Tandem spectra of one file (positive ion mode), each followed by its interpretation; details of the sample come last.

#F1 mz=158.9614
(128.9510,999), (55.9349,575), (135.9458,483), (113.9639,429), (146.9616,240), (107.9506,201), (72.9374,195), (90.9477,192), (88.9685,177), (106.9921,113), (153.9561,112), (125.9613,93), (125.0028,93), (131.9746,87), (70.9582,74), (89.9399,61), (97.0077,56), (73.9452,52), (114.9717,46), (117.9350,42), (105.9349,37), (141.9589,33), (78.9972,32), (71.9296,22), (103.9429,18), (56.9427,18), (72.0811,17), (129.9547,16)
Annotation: Reads as inorganic or metal-containing ion. Eluted at 0.8 min.

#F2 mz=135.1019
(73.0651,999) <C4H9O+ (loss of C2H6O2)>, (55.9349,320), (91.0543,235), (90.9478,217), (89.0599,133) <C4H9O2+ (loss of C2H6O)>, (72.9374,123), (126.9557,118), (117.0744,71), (119.0493,68), (107.9507,68), (97.0078,65), (118.0654,42), (59.0496,42) <C3H7O+ (loss of C3H8O2)>, (125.9610,41), (88.0393,41), (74.9530,39), (71.0689,38), (59.9390,38), (125.0027,35), (75.0443,32), (57.0641,31)
Annotation: [M+H]+ of C6H14O3; best candidate, uncertain: 2-(2-Ethoxyethoxy)ethanol, CCOCCOCCO. Eluted at 0.8 min.
Ranked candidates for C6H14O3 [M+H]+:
2-(2-Ethoxyethoxy)ethanol, CCOCCOCCO 50%
not listed 50%

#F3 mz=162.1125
(162.1125,999) <C7H16NO3+ (precursor)>, (139.9826,580), (103.0391,273) <C4H7O3+ (loss of C3H9N)>, (60.0812,218) <C3H10N+ (loss of C4H6O3)>, (117.0548,147) <C5H9O3+ (loss of C2H7N)>, (116.9664,142), (80.9452,136), (85.0285,125) <C4H5O2+ (loss of C3H11NO)>, (83.0493,84) <C5H7O+ (loss of C2H9NO2)>, (83.0129,80) <C4H3O2+ (loss of C3H13NO)>, (102.0914,71) <C5H12NO+ (loss of C2H4O2)>, (99.0441,59) <C5H7O2+ (loss of C2H9NO)>, (138.9864,55), (116.9719,49), (71.0494,41) <C4H7O+ (loss of C3H9NO2)>, (98.9557,41), (114.9566,40), (69.0338,39) <C4H5O+ (loss of C3H11NO2)>, (55.9349,35), (84.9599,34), (117.9800,34), (140.9823,33), (73.0288,32) <C3H5O2+ (loss of C4H11NO)>, (57.0340,29) <C3H5O+ (loss of C4H11NO2)>, (75.0443,25) <C3H7O2+ (loss of C4H9NO)>, (116.9519,23), (105.9349,21), (144.0447,21)
Annotation: Ion formula C7H16NO3+; adduct and structure open. Eluted at 0.8 min.

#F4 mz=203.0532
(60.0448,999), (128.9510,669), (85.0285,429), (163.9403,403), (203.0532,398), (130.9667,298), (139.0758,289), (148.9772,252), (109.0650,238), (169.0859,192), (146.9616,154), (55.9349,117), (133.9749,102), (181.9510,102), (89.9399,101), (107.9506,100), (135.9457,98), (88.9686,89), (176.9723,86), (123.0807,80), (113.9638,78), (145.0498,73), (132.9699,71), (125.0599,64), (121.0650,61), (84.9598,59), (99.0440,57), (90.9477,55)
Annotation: Ion formula probably C6H12NaO6+. The call may need more than this one scan. Some main peaks are unassigned, so the spectrum may be mixed. Eluted at 0.8 min.

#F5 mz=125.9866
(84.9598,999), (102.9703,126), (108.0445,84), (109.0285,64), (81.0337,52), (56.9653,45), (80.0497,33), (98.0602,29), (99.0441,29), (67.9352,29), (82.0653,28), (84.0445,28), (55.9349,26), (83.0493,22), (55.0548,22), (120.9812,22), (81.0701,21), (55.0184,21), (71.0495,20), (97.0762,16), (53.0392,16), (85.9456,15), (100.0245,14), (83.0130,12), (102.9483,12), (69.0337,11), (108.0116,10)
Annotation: Likely calcium adduct ion: CaC3H4NO2+. Eluted at 0.8 min.

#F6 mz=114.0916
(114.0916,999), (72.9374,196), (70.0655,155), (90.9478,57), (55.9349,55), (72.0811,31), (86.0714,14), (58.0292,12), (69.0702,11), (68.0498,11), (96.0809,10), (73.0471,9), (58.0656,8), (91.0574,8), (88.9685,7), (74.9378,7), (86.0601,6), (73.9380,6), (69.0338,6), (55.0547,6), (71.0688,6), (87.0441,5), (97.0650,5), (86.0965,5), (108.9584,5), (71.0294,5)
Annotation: Ion formula C6H12NO+; adduct and structure open. Eluted at 0.9 min.

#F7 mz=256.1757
(89.0598,999) <C4H9O2+ (piece *CCOCCO)>, (133.0863,599) <C6H13O3+ (piece *CCOCCOCCO)>, (239.1491,586) <C10H23O6+ (loss of NH3)>, (167.0858,139), (177.1126,90) <C8H17O4+ (piece *CCOCCOCCOCCO)>, (240.1524,81), (90.0631,56), (151.0964,46) <C6H15O4+ (piece *OCCOCCOCCO)>, (134.0898,39), (142.9390,35), (232.9225,33), (168.0889,33), (209.7958,27), (231.8089,26), (197.0672,26), (155.1466,25), (92.8780,23), (248.0955,23), (117.9598,22), (116.1321,22)
Annotation: [M+NH4]+ of C10H22O6, probably pentaethylene glycol, OCCOCCOCCOCCOCCO. Eluted at 0.9 min.
Ranked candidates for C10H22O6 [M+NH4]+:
pentaethylene glycol, OCCOCCOCCOCCOCCO 89%
not listed 11%

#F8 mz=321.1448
(303.1342,999) <C16H19N2O4+ (loss of H2O)>, (304.1370,189), (144.0812,177) <C10H10N+ (loss of C6H11NO5)>, (171.0919,154) <C11H11N2+ (loss of C5H10O5)>, (159.0917,115) <C10H11N2+ (loss of C6H10O5)>, (183.0923,98) <C12H11N2+ (loss of C4H10O5)>, (132.0814,83) <C9H10N+ (loss of C7H11NO5)>, (158.0332,61), (130.0655,61) <C9H8N+ (loss of C7H13NO5)>, (229.0319,61), (103.8686,51), (57.0508,48)
Annotation: Ion formula probably C16H21N2O5+. A better scan would help confirm this. Eluted at 0.9 min.

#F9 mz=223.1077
(120.0811,999) <C8H10N+ (loss of C3H5NO3)>, (166.0865,568) <C9H12NO2+ (loss of C2H3NO)>, (155.9750,309), (200.9732,227), (177.1025,213) <C10H13N2O+ (loss of CH2O2)>, (137.9647,150), (177.9567,145), (156.9826,139), (164.9208,136), (113.9640,100), (121.0845,91), (141.9590,80), (159.9461,74), (167.0898,61), (165.0552,61) <C9H9O3+ (loss of C2H6N2)>, (174.9937,51), (159.9695,50), (182.9623,49), (153.9593,46), (93.0701,38), (132.9592,34), (138.9647,30), (156.9754,28), (104.9926,26), (79.0545,24), (91.0542,23), (128.0672,21), (121.0652,21)
Annotation: Likely Glycyl-phenylalanine, NCC(=O)NC(Cc1ccccc1)C(=O)O or a close isomer (C11H14N2O3, [M+H]+). Likely class: Carboxylic acids and derivatives. Eluted at 0.9 min.
Ranked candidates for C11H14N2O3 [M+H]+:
Glycyl-phenylalanine, NCC(=O)NC(Cc1ccccc1)C(=O)O 86%
not listed 14%

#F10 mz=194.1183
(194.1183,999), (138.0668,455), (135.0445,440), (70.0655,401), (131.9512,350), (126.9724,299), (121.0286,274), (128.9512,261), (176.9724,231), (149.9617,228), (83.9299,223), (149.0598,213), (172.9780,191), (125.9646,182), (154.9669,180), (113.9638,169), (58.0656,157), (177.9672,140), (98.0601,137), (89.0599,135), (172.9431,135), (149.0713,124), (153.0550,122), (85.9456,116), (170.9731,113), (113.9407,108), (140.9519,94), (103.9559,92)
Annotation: Ion formula probably C11H16NO2+. A better scan would help confirm this. Eluted at 0.9 min.

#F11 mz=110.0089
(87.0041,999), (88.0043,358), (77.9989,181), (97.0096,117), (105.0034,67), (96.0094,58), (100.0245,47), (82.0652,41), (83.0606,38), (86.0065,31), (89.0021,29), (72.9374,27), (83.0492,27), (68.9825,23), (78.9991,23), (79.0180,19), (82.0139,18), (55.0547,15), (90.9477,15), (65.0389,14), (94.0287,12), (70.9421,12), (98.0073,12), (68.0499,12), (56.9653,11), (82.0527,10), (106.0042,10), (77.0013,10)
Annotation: Likely magnesium adduct ion: MgC3H4NO2+. Eluted at 0.9 min.

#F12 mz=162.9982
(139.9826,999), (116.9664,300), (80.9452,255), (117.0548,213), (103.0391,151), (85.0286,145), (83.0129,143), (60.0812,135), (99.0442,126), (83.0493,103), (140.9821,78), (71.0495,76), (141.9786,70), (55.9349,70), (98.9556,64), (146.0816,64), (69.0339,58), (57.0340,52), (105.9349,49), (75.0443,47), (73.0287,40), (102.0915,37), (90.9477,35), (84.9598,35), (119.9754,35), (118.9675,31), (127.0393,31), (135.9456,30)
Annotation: Reads as inorganic or metal-containing ion. A better scan would help confirm this. Eluted at 0.9 min.

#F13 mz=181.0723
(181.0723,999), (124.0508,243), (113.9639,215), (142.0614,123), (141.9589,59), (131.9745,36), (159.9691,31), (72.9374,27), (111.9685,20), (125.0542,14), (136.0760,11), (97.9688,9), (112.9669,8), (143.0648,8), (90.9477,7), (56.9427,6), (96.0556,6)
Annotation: [M+H]+ of C7H8N4O2, probably Theophylline, Cn1c(=O)c2[nH]cnc2n(C)c1=O. Eluted at 0.9 min.

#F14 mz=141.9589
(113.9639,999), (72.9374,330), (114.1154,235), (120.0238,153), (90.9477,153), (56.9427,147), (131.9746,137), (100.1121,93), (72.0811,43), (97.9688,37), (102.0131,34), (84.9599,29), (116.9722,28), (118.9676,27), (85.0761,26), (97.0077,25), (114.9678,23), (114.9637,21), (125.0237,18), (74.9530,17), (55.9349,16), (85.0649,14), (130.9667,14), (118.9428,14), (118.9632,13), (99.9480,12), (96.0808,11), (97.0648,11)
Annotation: Reads as inorganic or metal-containing ion. Eluted at 1.0 min.

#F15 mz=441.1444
(204.0441,999), (441.1440,821) <C18H25N4O7S+ (precursor)>, (108.0445,643) <C6H6NO+>, (124.0873,586) <C6H10N3+ (piece *Nc1nc(C)cc(C)n1)>, (94.0653,234) <C6H8N+>, (85.0287,177) <C4H5O2+>, (156.0116,124) <C6H6NO2S+>, (122.0603,111) <C7H8NO+>, (118.0655,110) <C8H8N+>, (205.0485,102), (321.1024,90) <C14H17N4O3S+ (loss of C4H8O4)>, (238.1076,89) <C12H16NO4+>, (124.0399,88) <C6H6NO2+>, (318.0656,78) <C12H16NO7S+ (piece *S(=O)(=O)c1ccc(NC2OC(CO)C(O)C(O)C2O)cc1)>, (279.0923,71) <C12H15N4O2S+ (piece *Nc1ccc(S(=O)(=O)Nc2nc(C)cc(C)n2)cc1)>, (92.0497,69) <C6H6N+>, (254.1027,67) <C12H16NO5+ (piece *c1ccc(NC2OC(CO)C(O)C(O)C2O)cc1)>, (98.0364,67), (186.0344,66), (82.0284,56) <C4H4NO+>, (192.9808,55), (156.9638,54), (187.0872,53) <C11H11N2O+>, (119.8419,53), (145.0493,52) <C6H9O4+>, (69.0782,52), (280.7766,51), (147.0719,49)
Annotation: [M+H]+ of C18H24N4O7S, probably Cc1cc(C)nc(NS(=O)(=O)c2ccc(NC3OC(CO)C(O)C(O)C3O)cc2)n1. Eluted at 1.0 min.
Ranked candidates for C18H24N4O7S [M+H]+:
Cc1cc(C)nc(NS(=O)(=O)c2ccc(NC3OC(CO)C(O)C(O)C3O)cc2)n1 71%
not listed 29%

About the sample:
Source: Homo sapiens
Instrument: Q Exactive
Study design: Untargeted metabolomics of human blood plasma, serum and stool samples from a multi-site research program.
Project: U19 BEAM-Wake Forest Metabolomic Samples
MassIVE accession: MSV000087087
